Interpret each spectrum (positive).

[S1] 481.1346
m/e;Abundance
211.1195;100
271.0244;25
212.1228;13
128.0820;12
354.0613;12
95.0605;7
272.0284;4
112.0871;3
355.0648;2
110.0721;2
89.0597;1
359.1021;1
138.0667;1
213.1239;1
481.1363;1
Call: By mass alone: 128.0820 C5H10N3O+, 95.0605 C5H7N2+. RT = 10.1 min

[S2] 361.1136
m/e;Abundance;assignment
137.0237;100;C7H5O3+
74.0602;32;C3H8NO+
211.1198;31;
220.0612;20;C11H10NO4+
192.0659;11;C10H10NO3+
130.0661;11;C9H8N+
124.0507;10;C5H6N3O+
81.0448;9;C4H5N2+
210.0757;8;C10H12NO4+
138.0269;6;
194.0442;6;
216.0343;5;
95.0599;5;C5H7N2+
237.0858;5;
253.0824;4;C11H13N2O5+
303.1405;4;
273.1031;4;
307.0737;4;
231.0769;4;
315.1325;4;
280.0490;4;
221.0643;4;
188.0710;4;
128.0818;4;
234.0445;3;
191.0453;3;
158.0597;3;
185.0721;3;
238.0714;3;
249.0891;3;
206.0835;2;
112.0858;2;
209.0681;2;
309.0423;2;
125.0593;2;
198.0229;2;
Call: Best ion formula, uncertain: C16H17N4O6+. (p = 0.63). RT = 10.2 min

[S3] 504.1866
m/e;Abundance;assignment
359.1032;100;C21H15N2O4+
360.1066;22;
331.1086;13;C20H15N2O3+
211.1195;12;C9H15N4O2+
376.1062;8;
277.0739;5;
377.1126;4;
347.1355;4;C16H19N4O5+
486.1781;4;C26H24N5O5+ (H2O lost)
361.1099;3;
128.0819;3;
332.1119;3;
375.0992;2;
95.0603;2;
212.1223;2;
487.1821;1;
112.0872;1;
278.0767;1;
378.1153;1;
313.0981;1;
Call: Best ion formula, uncertain: C26H26N5O6+. (p = 0.68). RT = 10.2 min

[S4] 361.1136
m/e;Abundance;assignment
137.0235;100;C7H5O3+
74.0601;39;C3H8NO+
220.0611;29;C11H10NO4+
211.1196;21;
124.0506;11;C5H6N3O+
192.0658;10;C10H10NO3+
138.0271;8;
194.0449;8;C9H8NO4+
185.0699;7;
81.0451;7;C4H5N2+
253.0824;6;C11H13N2O5+
210.0774;6;C10H12NO4+
237.0866;6;C11H13N2O4+
303.1392;5;
130.0650;4;C9H8N+
95.0606;4;C5H7N2+
112.0869;4;
221.0651;4;
238.0710;3;
144.0446;3;
280.0600;3;
164.0461;2;
126.0664;2;
201.0692;2;
216.0331;2;
208.0723;2;
202.0498;2;
212.1238;2;
207.0851;2;
209.0746;2;
215.0820;2;
244.0283;2;
146.0593;2;
191.0847;2;
160.0752;2;
261.1284;2;
Call: Best ion formula, uncertain: C16H17N4O6+. (p = 0.63). RT = 10.2 min

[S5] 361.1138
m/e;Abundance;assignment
137.0235;100;C7H5O3+
74.0600;35;C3H8NO+
220.0615;25;C11H10NO4+
303.1376;15;
211.1194;14;
124.0509;10;C5H6N3O+
138.0271;9;
210.0756;7;C10H12NO4+
192.0655;7;C10H10NO3+
194.0457;6;C9H8NO4+
81.0453;5;C4H5N2+
201.0686;4;
261.1272;4;
253.0837;4;
185.0723;4;
130.0647;3;
191.0858;3;
159.0590;3;
142.0631;3;
208.0706;3;
112.0875;2;
221.0638;2;
95.0606;2;
164.0452;2;
231.0773;2;
184.0968;2;
249.0872;2;
109.0390;2;
237.0861;2;
145.0858;2;
149.0730;2;
304.1416;2;
273.1024;2;
201.1021;2;
75.0635;2;
142.0854;2;
Call: Best ion formula, uncertain: C16H17N4O6+. (p = 0.63). RT = 10.2 min

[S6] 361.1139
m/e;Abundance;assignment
137.0236;100;C7H5O3+
74.0604;29;C3H8NO+
220.0611;25;C11H10NO4+
303.1379;13;
211.1193;12;
124.0506;11;C5H6N3O+
210.0763;9;C10H12NO4+
81.0444;8;C4H5N2+
192.0659;8;C10H10NO3+
138.0267;6;
194.0442;4;
95.0609;3;
253.0818;3;
159.0576;3;
191.0854;3;
261.1267;3;
130.0650;3;
164.0454;3;
221.0648;2;
185.0706;2;
201.0700;2;
184.0966;2;
125.0568;2;
191.0470;2;
237.0885;2;
273.1017;2;
238.0726;2;
304.1411;2;
158.0592;1;
109.0406;1;
163.0615;1;
187.0865;1;
99.0559;1;
254.0879;1;
209.0756;1;
139.0285;1;
Call: Best ion formula, uncertain: C16H17N4O6+. (p = 0.63). RT = 10.3 min

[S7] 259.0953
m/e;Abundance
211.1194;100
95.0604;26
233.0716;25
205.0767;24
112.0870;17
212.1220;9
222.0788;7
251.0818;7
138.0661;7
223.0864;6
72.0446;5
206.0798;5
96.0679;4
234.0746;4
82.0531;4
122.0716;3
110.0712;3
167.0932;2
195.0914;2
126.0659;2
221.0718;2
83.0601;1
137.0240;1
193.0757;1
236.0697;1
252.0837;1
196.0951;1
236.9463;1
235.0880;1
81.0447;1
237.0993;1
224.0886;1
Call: By mass alone: 138.0661 C6H8N3O+, 112.0870 C5H10N3+, 95.0604 C5H7N2+. RT = 10.3 min

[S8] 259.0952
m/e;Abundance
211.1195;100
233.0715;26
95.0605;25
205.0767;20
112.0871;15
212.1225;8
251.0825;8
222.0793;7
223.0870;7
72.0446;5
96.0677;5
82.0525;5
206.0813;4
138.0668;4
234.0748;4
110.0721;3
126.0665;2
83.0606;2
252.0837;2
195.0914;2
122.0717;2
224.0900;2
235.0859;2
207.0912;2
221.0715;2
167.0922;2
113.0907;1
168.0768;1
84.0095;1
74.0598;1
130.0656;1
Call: By mass alone: 112.0871 C5H10N3+, 95.0605 C5H7N2+, 72.0446 C3H6NO+. Tentative formulas, best first: C10H16ClN4O2+, score 0.13. RT = 10.3 min

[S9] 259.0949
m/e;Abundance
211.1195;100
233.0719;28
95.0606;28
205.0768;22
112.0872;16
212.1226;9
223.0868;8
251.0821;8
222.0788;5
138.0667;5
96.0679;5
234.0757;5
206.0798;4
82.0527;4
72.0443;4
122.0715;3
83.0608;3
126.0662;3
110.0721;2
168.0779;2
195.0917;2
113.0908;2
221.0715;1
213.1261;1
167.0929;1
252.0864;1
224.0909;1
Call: By mass alone: 138.0667 C6H8N3O+, 112.0872 C5H10N3+, 95.0606 C5H7N2+. RT = 10.3 min

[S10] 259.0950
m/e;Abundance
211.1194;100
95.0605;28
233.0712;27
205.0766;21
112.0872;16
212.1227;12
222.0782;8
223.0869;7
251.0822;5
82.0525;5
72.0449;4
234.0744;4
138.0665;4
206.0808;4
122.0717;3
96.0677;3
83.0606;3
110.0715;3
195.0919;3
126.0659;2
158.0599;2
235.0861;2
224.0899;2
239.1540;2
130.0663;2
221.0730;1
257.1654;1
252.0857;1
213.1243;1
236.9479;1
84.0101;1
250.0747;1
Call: By mass alone: 112.0872 C5H10N3+, 95.0605 C5H7N2+. RT = 10.4 min

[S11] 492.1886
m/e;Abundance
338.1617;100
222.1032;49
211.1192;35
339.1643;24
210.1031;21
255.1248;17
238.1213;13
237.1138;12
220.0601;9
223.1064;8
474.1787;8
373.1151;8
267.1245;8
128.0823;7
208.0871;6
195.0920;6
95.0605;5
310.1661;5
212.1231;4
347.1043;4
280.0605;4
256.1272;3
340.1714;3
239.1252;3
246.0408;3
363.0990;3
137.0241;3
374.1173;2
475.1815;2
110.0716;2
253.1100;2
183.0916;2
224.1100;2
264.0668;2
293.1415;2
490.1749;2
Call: By mass alone: 128.0823 C5H10N3O+, 95.0605 C5H7N2+. RT = 10.4 min

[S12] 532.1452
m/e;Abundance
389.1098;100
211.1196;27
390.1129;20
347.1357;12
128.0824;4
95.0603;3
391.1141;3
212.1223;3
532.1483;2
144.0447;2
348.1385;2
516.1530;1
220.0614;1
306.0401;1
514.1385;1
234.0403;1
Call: No annotation. RT = 10.4 min

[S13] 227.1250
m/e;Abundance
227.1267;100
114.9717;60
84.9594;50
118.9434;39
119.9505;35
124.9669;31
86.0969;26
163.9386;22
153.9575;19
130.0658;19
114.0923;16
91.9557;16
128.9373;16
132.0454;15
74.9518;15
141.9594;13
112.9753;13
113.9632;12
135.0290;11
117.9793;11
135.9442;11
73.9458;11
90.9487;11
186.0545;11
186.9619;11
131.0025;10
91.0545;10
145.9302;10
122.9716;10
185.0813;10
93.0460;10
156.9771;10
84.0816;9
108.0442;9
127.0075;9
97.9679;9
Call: Unassigned. RT = 10.4 min

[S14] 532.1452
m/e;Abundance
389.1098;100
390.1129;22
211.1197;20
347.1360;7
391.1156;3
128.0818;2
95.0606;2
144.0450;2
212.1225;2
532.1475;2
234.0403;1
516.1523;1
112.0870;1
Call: No confident match or formula. RT = 10.5 min

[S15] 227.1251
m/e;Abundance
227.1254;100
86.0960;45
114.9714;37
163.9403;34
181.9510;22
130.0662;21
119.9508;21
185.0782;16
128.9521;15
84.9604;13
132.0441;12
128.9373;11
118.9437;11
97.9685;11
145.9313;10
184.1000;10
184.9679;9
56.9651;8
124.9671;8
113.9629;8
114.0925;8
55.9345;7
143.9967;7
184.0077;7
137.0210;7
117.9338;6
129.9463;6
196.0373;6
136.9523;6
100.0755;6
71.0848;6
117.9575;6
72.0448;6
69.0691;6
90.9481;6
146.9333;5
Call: Precursor loses C3H6 to 185.0782. By mass alone: 86.0960 C5H12N+. Often a marker: 86.0960 (leucine or isoleucine immonium); isomers are possible. RT = 10.5 min

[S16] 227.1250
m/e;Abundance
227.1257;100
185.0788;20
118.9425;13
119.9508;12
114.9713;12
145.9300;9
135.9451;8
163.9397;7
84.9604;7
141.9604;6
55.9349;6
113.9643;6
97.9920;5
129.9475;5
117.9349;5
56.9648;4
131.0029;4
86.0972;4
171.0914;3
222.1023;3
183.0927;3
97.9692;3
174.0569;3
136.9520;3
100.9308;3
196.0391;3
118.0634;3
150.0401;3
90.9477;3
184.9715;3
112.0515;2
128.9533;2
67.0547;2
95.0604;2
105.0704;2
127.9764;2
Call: Precursor loses C3H6 to 185.0788. By mass alone: 95.0604 C5H7N2+. RT = 10.5 min

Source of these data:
Species: Pseudomonas putida
Mass spectrometer: maXis
Preparation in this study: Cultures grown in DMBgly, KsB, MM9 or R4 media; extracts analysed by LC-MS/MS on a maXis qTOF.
This injection: strain: BW11M1; medium: DMBgly
Study: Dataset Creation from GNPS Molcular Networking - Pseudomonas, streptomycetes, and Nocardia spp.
Keywords: paired omics, Pseudomonas, Nocardia, Streptomycetes
